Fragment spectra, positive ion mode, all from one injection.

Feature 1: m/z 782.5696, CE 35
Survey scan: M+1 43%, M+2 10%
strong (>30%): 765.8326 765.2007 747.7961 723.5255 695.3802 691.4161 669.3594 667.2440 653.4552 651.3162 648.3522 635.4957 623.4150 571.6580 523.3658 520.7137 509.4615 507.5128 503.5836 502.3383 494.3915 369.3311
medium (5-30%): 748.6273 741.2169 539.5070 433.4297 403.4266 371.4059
Tentative composition C44H81NO8P+. Much of the strong signal is not assigned to this ion. RT 100.7 min.

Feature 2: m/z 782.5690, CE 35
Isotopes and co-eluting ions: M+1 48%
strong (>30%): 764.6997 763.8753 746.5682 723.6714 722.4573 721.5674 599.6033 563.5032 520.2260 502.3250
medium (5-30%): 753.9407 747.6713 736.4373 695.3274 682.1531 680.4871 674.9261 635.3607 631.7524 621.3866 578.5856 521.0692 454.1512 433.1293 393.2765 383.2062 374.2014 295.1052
Tentative composition C44H81NO8P+. Much of the strong signal is not assigned to this ion. RT 100.3 min.

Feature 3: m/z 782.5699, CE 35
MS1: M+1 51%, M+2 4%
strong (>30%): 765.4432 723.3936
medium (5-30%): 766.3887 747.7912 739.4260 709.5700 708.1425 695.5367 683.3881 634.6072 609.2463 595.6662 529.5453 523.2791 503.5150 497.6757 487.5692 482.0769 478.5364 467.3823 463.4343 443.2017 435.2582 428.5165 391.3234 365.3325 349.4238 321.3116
Tentative composition C44H81NO8P+. Much of the strong signal is not assigned to this ion. RT 100.7 min.

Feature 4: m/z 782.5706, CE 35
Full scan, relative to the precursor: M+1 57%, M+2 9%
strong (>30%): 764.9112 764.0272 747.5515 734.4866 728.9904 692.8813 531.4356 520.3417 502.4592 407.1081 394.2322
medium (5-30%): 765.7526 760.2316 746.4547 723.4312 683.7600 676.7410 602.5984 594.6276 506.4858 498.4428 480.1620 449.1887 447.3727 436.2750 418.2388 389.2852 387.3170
Tentative composition C44H81NO8P+. This scan alone may not settle the call. Much of the strong signal is not assigned to this ion. RT 100.8 min.

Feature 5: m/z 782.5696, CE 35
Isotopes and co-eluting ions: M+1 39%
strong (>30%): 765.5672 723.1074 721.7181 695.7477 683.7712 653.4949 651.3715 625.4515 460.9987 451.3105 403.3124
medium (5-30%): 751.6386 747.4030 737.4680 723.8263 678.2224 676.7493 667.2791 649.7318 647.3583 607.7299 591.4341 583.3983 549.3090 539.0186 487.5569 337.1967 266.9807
Tentative composition C44H81NO8P+. Much of the strong signal is not assigned to this ion. RT 100.7 min.

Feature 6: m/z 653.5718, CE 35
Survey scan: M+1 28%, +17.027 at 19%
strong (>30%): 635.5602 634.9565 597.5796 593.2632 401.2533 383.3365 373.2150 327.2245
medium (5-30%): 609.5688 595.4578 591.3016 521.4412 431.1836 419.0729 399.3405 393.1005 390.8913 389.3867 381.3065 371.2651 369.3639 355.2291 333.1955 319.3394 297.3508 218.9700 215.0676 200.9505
Tentative composition C40H77O6+. Much of the strong signal is not assigned to this ion. RT 100.9 min.

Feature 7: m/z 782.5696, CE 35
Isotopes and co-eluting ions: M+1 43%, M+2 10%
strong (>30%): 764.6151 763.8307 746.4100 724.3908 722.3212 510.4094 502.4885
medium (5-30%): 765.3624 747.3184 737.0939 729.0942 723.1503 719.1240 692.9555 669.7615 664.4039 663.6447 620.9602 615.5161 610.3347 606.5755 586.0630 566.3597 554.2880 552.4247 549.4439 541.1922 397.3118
A weak lead: PC 36:4, C44H80NO8P, [M+H]+. Much of the strong signal is not assigned to this ion. RT 100.7 min.

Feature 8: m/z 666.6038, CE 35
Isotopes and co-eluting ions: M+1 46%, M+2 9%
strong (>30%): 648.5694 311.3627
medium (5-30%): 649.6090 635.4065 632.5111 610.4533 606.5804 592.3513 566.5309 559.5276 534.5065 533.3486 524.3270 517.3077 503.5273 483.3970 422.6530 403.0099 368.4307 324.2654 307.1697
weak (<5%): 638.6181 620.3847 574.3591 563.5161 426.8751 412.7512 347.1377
Tentative composition C41H80NO5+. Much of the strong signal is not assigned to this ion. RT 100.6 min.

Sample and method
Mass spectrometer: LTQ-FT (Thermo Fisher Scientific)
Sample metadata: a blank or control run
Dataset: LC-MS analysis of parsley
Accession: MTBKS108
